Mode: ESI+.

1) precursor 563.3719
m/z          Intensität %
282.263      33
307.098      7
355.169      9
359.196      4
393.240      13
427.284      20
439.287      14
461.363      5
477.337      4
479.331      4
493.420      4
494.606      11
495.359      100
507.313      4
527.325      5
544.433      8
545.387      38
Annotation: Best ion formula, uncertain: C36H51O5+. This ion alone may not settle the call. Elutes at 583 s.

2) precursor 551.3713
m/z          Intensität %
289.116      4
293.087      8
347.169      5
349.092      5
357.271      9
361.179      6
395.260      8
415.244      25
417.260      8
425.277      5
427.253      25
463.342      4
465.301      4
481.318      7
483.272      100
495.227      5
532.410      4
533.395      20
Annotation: Best ion formula, uncertain: C35H51O5+. A better scan would help confirm this. Some main peaks are unassigned, so the spectrum may be mixed. Elutes at 589 s.

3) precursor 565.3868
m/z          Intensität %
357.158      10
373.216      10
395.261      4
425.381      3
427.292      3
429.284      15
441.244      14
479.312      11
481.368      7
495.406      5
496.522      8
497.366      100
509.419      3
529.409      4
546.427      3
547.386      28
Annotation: Best ion formula, uncertain: C36H53O5+. A better scan would help confirm this. Elutes at 581 s.

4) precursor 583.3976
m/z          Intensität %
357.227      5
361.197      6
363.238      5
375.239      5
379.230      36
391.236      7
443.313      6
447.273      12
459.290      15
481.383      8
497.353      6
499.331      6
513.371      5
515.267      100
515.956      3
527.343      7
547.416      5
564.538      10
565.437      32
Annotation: The ion is C36H55O6+. A better scan would help confirm this. Some main peaks are unassigned, so the spectrum may be mixed. Elutes at 581 s.

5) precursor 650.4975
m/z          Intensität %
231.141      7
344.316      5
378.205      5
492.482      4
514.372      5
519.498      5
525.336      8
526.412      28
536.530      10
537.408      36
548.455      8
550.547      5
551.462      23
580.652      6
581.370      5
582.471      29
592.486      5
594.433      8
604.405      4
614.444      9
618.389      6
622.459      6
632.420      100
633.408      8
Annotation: Best ion formula, uncertain: C38H68NO7+. A better scan would help confirm this. Elutes at 588 s.

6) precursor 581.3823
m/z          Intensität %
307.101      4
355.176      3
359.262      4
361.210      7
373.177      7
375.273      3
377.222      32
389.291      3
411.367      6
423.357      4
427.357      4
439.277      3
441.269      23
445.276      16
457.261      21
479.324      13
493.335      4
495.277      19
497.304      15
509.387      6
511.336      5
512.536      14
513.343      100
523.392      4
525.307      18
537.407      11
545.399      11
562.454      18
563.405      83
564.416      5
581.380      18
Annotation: Best ion formula, uncertain: C36H53O6+. A better scan would help confirm this. Some main peaks are unassigned, so the spectrum may be mixed. Elutes at 585 s.

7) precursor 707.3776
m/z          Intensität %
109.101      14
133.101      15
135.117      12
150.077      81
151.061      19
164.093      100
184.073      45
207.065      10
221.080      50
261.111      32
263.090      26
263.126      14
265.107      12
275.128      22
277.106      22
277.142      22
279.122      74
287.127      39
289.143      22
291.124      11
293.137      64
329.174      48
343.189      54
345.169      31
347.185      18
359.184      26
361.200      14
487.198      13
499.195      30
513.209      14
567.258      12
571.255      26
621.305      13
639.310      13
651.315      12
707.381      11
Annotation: Neutral losses: C4H8 to 651.315. Low-mass fragments fit 164.093 C7H10N5+, 151.061 C6H7N4O+, 150.077 C6H8N5+, 135.117 C10H15+, 133.101 C10H13+, 109.101 C8H13+. Formula: undetermined. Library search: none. Elutes at 583 s.

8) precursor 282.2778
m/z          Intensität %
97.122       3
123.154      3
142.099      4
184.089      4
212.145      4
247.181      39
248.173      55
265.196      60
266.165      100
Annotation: Best ion formula, uncertain: C18H36NO+. Some main peaks are unassigned, so the spectrum may be mixed. Elutes at 594 s.

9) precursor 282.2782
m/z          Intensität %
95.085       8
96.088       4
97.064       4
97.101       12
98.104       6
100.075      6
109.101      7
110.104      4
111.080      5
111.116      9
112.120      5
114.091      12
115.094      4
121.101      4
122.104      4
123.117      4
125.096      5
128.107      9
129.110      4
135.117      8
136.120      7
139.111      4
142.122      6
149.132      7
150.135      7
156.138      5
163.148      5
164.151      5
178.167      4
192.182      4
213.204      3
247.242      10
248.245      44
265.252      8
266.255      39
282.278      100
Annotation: The ion is C18H36NO+. Elutes at 585 s.
Peak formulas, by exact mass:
282.278 precursor
265.252 C18H33O+
247.242 C18H31+
156.138 C9H18NO+
149.132 C11H17+
142.122 C8H16NO+
139.111 C9H15O+
135.117 C10H15+
128.107 C7H14NO+
125.096 C8H13O+
123.117 C9H15+
121.101 C9H13+
114.091 C6H12NO+
111.116 C8H15+
111.080 C7H11O+
109.101 C8H13+
100.075 C5H10NO+
97.101 C7H13+
97.064 C6H9O+
95.085 C7H11+

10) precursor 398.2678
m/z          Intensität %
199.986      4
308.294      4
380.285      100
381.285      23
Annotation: The ion is C25H36NO3+. A better scan would help confirm this. Some main peaks are unassigned, so the spectrum may be mixed. Elutes at 585 s.

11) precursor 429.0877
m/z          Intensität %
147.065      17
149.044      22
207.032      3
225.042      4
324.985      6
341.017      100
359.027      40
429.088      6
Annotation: Likely siloxane background ion. Elutes at 583 s.

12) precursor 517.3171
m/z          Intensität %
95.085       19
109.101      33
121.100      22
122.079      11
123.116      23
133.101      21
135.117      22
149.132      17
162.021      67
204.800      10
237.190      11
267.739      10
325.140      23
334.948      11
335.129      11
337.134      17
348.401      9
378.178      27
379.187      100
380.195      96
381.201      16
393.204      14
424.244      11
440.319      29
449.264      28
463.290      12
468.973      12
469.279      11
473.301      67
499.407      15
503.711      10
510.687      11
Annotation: Low-mass fragments fit 149.132 C11H17+, 135.117 C10H15+, 133.101 C10H13+, 123.116 C9H15+, 109.101 C8H13+, 95.085 C7H11+. Formula: undetermined. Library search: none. Elutes at 594 s.

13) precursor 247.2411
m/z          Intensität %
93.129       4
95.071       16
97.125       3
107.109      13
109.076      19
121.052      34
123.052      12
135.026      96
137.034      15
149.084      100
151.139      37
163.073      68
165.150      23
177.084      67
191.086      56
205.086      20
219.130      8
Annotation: The ion is C18H31+. A better scan would help confirm this. Some main peaks are unassigned, so the spectrum may be mixed. Elutes at 596 s.

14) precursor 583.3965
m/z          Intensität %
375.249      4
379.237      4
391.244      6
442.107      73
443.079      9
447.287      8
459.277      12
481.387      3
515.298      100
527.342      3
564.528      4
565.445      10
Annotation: The ion is C36H55O6+. A better scan would help confirm this. Some main peaks are unassigned, so the spectrum may be mixed. Elutes at 591 s.

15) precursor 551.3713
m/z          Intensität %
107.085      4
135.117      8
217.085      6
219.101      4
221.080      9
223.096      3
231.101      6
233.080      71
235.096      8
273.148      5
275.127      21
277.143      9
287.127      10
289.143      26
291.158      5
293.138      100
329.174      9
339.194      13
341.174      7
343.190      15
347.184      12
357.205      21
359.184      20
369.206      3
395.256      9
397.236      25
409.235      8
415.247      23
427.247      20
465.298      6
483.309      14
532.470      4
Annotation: Best ion formula, uncertain: C35H51O5+. Class: Prenol lipids. Elutes at 589 s.
Peak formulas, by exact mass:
483.309 C30H43O5+
465.298 C30H41O4+
427.247 C26H35O5+
415.247 C25H35O5+
409.235 C26H33O4+
397.236 C25H33O4+
395.256 C26H35O3+
359.184 C21H27O5+
357.205 C22H29O4+
347.184 C20H27O5+
343.190 C21H27O4+
341.174 C21H25O4+
339.194 C22H27O3+
329.174 C20H25O4+
293.138 C16H21O5+
291.158 C17H23O4+
289.143 C17H21O4+
287.127 C17H19O4+
277.143 C16H21O4+
275.127 C16H19O4+
273.148 C17H21O3+
235.096 C13H15O4+
233.080 C13H13O4+
231.101 C14H15O3+
221.080 C12H13O4+
217.085 C13H13O3+
135.117 C10H15+

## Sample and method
Source given for the study: soil microbial community
MS platform: LTQ Orbitrap Velos Pro
Study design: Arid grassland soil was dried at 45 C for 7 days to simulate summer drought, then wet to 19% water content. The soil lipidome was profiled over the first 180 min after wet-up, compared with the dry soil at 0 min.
Sample: material: arid grassland soil; method: LC-MS/MS positive mode, reversed-phase lipidomics; time: 0 min after wet-up; treatment: dry soil, no rewetting
Title: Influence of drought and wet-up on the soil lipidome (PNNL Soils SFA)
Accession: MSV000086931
